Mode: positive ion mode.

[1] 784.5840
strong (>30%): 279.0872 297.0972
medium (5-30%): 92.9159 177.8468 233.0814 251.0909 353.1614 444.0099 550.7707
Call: Best ion formula, uncertain: C42H84NNaO8P+. RT 7.3 min.

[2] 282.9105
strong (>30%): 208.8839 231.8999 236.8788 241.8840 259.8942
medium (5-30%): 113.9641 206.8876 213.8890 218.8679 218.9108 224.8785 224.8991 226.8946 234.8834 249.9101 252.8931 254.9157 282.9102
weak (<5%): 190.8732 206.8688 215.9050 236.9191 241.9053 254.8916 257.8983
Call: Reads as inorganic or metal-containing ion. Estimated probability 0.80. RT 7.8 min.

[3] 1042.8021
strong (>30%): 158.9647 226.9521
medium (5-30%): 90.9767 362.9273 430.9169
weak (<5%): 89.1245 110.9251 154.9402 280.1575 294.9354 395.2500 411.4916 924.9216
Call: Likely salt cluster ion: C15H11O26F6Na14+. Estimated probability 0.90. RT 7.3 min.

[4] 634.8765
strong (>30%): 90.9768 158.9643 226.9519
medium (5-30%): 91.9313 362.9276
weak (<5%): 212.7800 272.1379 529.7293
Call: Reads as inorganic or metal-containing ion. Estimated probability 0.80. RT 7.6 min.

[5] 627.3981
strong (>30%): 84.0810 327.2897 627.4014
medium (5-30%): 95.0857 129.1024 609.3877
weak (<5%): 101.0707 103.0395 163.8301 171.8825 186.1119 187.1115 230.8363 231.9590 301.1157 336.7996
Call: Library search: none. Ranked ion formulas (unconfirmed): C29H60N2O10P+ (81% of fragment height); C31H55N4O9+ (81% of fragment height); C34H56N2NaO7+ (81% of fragment height). Small ions: 129.1024 C6H13N2O+, 95.0857 C7H11+, 84.0810 C5H10N+. Often a marker: 84.0810 (lysine or pipecolate immonium); isomers are possible. RT 7.7 min.

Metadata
Species: Bacillus subtilis
Acquired on: Q Exactive
Genotype: surfactin (srf) cluster knockout
Study: IIN - Bacillus subtilis delta-SRF
MassIVE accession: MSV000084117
